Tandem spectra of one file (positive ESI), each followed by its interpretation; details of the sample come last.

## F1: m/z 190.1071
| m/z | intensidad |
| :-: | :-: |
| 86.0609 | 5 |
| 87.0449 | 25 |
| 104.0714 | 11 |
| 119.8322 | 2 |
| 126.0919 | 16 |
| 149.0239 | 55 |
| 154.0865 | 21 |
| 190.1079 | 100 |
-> By mass alone: 126.0919 C7H12NO+, 104.0714 C4H10NO2+, 87.0449 C4H7O2+, 86.0609 C4H8NO+. tR 12.6 min.

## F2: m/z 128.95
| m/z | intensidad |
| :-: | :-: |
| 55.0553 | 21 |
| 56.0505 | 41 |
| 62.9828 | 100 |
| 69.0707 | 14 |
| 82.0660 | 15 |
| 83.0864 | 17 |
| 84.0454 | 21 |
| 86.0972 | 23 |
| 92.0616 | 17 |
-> Not annotated. tR 12.7 min.

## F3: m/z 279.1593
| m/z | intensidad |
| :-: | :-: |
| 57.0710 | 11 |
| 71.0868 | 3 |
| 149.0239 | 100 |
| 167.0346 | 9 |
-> No confident match or formula. tR 12.6 min.

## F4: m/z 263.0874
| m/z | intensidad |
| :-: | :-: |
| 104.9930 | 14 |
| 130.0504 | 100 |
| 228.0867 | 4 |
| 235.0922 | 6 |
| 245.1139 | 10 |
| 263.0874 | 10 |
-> By mass alone: 130.0504 C5H8NO3+. tR 12.7 min.

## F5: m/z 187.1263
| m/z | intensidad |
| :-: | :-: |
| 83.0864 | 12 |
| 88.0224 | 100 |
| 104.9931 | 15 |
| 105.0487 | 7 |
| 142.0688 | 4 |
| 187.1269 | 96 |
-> By mass alone: 83.0864 C6H11+. tR 12.5 min.

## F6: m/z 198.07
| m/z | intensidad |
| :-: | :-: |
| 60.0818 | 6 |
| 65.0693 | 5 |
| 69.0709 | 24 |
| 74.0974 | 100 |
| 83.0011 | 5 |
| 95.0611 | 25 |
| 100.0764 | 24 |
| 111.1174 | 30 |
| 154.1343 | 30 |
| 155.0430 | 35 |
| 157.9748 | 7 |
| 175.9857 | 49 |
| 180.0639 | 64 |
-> By mass alone: 95.0611 C5H7N2+. tR 12.7 min.

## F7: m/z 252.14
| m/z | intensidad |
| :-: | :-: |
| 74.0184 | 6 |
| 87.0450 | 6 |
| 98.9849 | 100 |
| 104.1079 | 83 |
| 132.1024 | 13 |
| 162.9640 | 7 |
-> By mass alone: 132.1024 C6H14NO2+, 104.1079 C5H14NO+, 87.0450 C4H7O2+. Often a marker: 104.1079 (choline); isomers are possible. tR 12.7 min.

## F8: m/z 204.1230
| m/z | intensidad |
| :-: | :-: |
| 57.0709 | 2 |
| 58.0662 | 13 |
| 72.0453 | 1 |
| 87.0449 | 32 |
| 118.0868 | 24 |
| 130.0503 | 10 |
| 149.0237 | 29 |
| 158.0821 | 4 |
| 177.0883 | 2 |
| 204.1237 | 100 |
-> By mass alone: 158.0821 C7H12NO3+, 130.0503 C5H8NO3+, 118.0868 C5H12NO2+, 87.0449 C4H7O2+. tR 12.6 min.

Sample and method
Species: Solirubrobacter_sp
Instrument: Q Exactive
Preparation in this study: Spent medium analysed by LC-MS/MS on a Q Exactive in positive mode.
Method: Q Exactive, positive mode, LC-MS/MS
Material: spent medium
Treatment: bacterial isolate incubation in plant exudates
Strain: URHD0082
Project: Avena isolates exudates uptake
